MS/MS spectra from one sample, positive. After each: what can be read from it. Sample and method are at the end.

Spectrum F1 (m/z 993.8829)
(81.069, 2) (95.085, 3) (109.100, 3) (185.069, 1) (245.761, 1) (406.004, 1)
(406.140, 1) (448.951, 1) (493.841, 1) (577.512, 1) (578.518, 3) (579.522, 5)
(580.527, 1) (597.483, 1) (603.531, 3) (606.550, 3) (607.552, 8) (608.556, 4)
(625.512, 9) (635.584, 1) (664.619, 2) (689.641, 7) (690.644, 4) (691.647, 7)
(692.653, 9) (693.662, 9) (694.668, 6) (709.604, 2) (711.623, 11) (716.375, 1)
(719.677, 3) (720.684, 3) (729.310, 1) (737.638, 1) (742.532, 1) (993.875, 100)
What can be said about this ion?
Ion formula probably C63H118NaO6+. It comes off at 16.7 min. Energy setting: 27.

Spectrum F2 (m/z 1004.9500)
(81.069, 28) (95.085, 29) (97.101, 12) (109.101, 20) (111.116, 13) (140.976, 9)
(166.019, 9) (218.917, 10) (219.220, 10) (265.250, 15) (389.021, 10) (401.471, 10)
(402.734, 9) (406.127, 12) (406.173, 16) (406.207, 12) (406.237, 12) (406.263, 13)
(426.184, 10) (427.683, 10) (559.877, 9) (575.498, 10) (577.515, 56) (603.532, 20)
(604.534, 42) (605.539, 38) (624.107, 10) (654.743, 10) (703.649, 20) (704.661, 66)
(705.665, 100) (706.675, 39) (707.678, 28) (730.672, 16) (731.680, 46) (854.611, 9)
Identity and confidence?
The ion is C64H124NO6+. Class: Glycerolipids. The selected precursor is its M+2 isotope peak. Estimated probability 0.96. It comes off at 16.6 min. Energy setting: 27.

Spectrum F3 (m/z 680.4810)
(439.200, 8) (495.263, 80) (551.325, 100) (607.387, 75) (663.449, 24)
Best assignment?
[M+NH4]+ of C42H63O4P; probably Tris(2,4-di-tert-butylphenyl)phosphate, CC(C)(C)c1ccc(OP(=O)(Oc2ccc(C(C)(C)C)cc2C(C)(C)C)Oc2ccc(C(C)(C)C)cc2C(C)(C)C)c(C(C)(C)C)c1 or a near isomer. Class: Organic phosphoric acids and derivatives. Estimated probability 0.75. It comes off at 16.7 min. Energy setting: 27.
Ranked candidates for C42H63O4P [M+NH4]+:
  Tris(2,4-di-tert-butylphenyl)phosphate, CC(C)(C)c1ccc(OP(=O)(Oc2ccc(C(C)(C)C)cc2C(C)(C)C)Oc2ccc(C(C)(C)C)cc2C(C)(C)C)c(C(C)(C)C)c1, p=41%
  tris(3,5-ditert-butylphenyl) phosphate, CC(C)(C)c1cc(OP(=O)(Oc2cc(C(C)(C)C)cc(C(C)(C)C)c2)Oc2cc(C(C)(C)C)cc(C(C)(C)C)c2)cc(C(C)(C)C)c1, p=4%
  not listed, p=55%
Assigned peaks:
  439.200: C26H32O4P+
  495.263: C30H40O4P+
  551.325: C34H48O4P+
  607.387: C38H56O4P+
  663.449: C42H64O4P+

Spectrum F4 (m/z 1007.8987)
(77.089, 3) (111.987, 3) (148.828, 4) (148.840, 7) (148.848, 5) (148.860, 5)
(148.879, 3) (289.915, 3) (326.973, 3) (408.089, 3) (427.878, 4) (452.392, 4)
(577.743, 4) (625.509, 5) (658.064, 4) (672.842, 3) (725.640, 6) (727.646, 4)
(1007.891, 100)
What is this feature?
The ion is C64H120NaO6+. This ion alone may not settle the call. It comes off at 16.6 min. Energy setting: 27.

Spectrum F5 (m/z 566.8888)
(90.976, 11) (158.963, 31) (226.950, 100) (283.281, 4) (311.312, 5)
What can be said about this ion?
Reads as salt cluster ion (C8O8F12Na5+). Estimated probability 0.82. It comes off at 16.6 min. Energy setting: 27.

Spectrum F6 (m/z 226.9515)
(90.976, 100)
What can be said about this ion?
Reads as salt cluster ion (C3HO4F3Na3+). A better scan would help confirm this. Estimated probability 0.95. It comes off at 16.7 min. Energy setting: 27.

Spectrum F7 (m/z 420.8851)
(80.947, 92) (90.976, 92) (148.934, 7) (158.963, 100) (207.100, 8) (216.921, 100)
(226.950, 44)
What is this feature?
Likely inorganic or metal-containing ion. Estimated probability 0.80. It comes off at 16.6 min. Energy setting: 27.

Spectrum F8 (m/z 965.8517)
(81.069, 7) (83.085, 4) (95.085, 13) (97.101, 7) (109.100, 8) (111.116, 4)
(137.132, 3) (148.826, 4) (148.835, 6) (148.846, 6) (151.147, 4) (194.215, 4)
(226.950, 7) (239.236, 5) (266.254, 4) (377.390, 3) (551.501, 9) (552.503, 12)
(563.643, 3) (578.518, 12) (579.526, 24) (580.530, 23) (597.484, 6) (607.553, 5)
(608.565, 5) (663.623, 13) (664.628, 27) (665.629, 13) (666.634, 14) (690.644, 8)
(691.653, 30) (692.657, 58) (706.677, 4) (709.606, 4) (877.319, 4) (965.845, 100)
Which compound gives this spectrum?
The ion is C61H114NaO6+. Class: Glycerolipids. This ion alone may not settle the call. Estimated probability 0.95. The spectrum may be mixed. It comes off at 16.6 min. Energy setting: 27.
Assigned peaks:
  81.069: C6H9+
  83.085: C6H11+
  95.085: C7H11+
  97.101: C7H13+
  109.100: C8H13+
  111.116: C8H15+
  137.132: C10H17+
  151.147: C11H19+
  239.236: C16H31O+
  563.643: C40H83+
  579.526: C35H72NaO4+
  597.484: C37H66NaO4+
  709.606: C45H82NaO4+
  965.845: precursor

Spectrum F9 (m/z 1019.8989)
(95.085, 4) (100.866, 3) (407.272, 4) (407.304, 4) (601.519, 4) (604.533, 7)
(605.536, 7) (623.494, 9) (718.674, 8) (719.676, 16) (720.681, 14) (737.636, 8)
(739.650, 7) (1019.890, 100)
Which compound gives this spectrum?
The ion is C65H120NaO6+. A better scan would help confirm this. It comes off at 16.6 min. Energy setting: 27.

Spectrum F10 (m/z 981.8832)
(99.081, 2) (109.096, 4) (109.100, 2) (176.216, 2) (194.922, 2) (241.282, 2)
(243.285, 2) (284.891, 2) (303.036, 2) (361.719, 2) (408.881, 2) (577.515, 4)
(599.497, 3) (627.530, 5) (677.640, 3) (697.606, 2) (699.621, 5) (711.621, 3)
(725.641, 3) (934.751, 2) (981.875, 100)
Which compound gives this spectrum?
Ion formula probably C62H118NaO6+. It comes off at 16.6 min. Energy setting: 27.
Assigned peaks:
  99.081: C6H11O+
  599.497: C37H68NaO4+
  627.530: C39H72NaO4+
  697.606: C44H82NaO4+
  711.621: C45H84NaO4+
  725.641: C46H86NaO4+
  981.875: precursor

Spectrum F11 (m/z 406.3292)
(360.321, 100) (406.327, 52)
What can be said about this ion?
Ion formula probably C23H45NNaO3+. A better scan would help confirm this. Estimated probability 0.84. It comes off at 16.6 min. Energy setting: 27.
Ranked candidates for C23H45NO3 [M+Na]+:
  Serinolamide A, CCCCCCCCCCCCCC=CCCC(=O)N(C)C(CO)COC, p=12%
  not listed, p=88%
Assigned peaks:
  360.321: C22H43NNaO+
  406.327: precursor

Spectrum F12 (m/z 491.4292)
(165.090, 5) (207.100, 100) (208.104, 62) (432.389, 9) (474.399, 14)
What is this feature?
Tentatively alpha-TOCHOPHERYL ACETATE, CC(=O)Oc1c(C)c(C)c2c(c1C)CCC(C)(CCCC(C)CCCC(C)CCCC(C)C)O2 or a related isomer (C31H52O3, [M+NH4]+). The selected precursor is its M+1 isotope peak. Estimated probability 0.58. It comes off at 16.6 min. Energy setting: 27.

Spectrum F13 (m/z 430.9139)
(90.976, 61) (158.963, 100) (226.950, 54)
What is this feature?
Likely inorganic or metal-containing ion. Estimated probability 0.80. It comes off at 16.6 min. Energy setting: 27.

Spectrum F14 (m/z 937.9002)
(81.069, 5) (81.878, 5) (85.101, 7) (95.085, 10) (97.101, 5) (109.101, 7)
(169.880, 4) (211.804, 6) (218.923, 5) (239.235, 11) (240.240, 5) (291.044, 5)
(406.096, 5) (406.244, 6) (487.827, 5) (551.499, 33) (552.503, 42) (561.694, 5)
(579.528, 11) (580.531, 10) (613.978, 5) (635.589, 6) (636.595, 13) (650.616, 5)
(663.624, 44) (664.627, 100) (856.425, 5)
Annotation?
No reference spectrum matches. No formula scored well. By mass alone: 109.101 C8H13+, 97.101 C7H13+, 85.101 C6H13+, 81.069 C6H9+. It comes off at 16.6 min. Energy setting: 27.

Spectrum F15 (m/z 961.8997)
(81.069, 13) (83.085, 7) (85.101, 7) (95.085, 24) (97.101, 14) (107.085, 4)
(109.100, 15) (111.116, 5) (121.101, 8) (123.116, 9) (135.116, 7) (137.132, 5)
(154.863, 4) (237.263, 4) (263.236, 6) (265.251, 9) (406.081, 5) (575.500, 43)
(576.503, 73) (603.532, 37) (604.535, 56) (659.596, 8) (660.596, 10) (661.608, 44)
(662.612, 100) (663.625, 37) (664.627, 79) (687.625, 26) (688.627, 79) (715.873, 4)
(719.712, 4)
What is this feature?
Ion formula probably C61H118NO6+. It comes off at 16.6 min. Energy setting: 27.

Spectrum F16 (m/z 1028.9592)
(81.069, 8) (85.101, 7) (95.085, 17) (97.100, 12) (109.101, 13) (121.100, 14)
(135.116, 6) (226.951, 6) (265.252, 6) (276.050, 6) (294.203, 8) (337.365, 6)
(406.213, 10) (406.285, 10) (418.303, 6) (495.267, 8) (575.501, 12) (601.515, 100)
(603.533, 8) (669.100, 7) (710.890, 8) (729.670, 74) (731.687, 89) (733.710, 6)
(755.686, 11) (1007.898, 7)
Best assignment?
Ion formula probably C66H126NO6+. It comes off at 16.6 min. Energy setting: 27.
Assigned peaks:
  81.069: C6H9+
  85.101: C6H13+
  95.085: C7H11+
  97.100: C7H13+
  109.101: C8H13+
  121.100: C9H13+
  135.116: C10H15+
  265.252: C18H33O+
  575.501: C37H67O4+
  601.515: C39H69O4+
  603.533: C39H71O4+
  729.670: C48H89O4+
  731.687: C48H91O4+
  733.710: C48H93O4+
  755.686: C50H91O4+

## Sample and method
Source: Helicoverpa armigera
Instrument: Thermo Fusion Tribrid Orbitrap
Treatment: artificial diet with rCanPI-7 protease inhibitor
Time: mid response (12-24 h)
Material: whole larvae
Medium: artificial diet
Method: positive mode
This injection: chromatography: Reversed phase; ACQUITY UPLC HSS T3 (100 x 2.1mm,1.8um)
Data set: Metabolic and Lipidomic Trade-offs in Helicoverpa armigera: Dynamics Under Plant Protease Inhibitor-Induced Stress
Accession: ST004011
